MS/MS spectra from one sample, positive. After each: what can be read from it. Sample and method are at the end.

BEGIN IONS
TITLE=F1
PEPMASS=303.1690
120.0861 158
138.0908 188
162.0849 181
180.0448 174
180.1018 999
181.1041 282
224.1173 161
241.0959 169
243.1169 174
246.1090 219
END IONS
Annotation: Ion formula probably C17H23N2O3+. A better scan would help confirm this. Much of the strong signal is not assigned to this ion. It comes off at 5.3 min.

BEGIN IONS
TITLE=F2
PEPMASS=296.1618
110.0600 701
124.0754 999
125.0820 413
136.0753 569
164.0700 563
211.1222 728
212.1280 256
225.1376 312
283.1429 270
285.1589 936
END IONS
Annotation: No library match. Formula: undetermined. Low-mass fragments fit 136.0753 C8H10NO+, 125.0820 C5H9N4+, 124.0754 C7H10NO+, 110.0600 C6H8NO+. It comes off at 5.3 min.

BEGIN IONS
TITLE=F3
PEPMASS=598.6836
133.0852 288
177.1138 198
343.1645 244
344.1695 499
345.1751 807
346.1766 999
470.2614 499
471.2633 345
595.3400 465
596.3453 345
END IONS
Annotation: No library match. Formula: undetermined. It comes off at 5.4 min.

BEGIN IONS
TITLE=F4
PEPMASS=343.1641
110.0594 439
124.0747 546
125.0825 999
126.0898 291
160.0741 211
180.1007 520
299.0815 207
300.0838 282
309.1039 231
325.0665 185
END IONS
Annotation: Ion formula probably C19H23N2O4+. A better scan would help confirm this. It comes off at 5.3 min.

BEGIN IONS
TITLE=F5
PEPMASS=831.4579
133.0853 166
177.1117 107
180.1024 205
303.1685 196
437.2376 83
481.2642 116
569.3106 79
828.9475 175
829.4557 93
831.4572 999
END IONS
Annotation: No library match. Formula: undetermined. Low-mass fragments fit 133.0853 C6H13O3+. It comes off at 5.3 min.

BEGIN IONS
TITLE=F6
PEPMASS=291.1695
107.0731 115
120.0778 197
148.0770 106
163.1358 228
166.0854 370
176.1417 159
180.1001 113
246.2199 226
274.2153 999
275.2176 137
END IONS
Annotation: Ion formula probably C16H23N2O3+. A better scan would help confirm this. Much of the strong signal is not assigned to this ion. It comes off at 5.4 min.

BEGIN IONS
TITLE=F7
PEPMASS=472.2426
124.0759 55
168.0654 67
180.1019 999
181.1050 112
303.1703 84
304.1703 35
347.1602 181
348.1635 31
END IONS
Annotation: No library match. Formula: undetermined. Low-mass fragments fit 168.0654 C8H10NO3+, 124.0759 C7H10NO+. It comes off at 5.3 min.

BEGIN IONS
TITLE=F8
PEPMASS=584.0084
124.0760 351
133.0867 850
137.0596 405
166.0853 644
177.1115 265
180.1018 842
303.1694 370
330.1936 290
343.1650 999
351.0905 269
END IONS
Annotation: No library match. Formula: undetermined. Low-mass fragments fit 137.0596 C8H9O2+, 124.0760 C7H10NO+. It comes off at 5.4 min.

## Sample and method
Organisms in the study include: Homo sapiens, Rattus norvegicus
Instrument: maXis
Preparation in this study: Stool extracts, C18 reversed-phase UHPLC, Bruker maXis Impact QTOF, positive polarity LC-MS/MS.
Material: stool
Method: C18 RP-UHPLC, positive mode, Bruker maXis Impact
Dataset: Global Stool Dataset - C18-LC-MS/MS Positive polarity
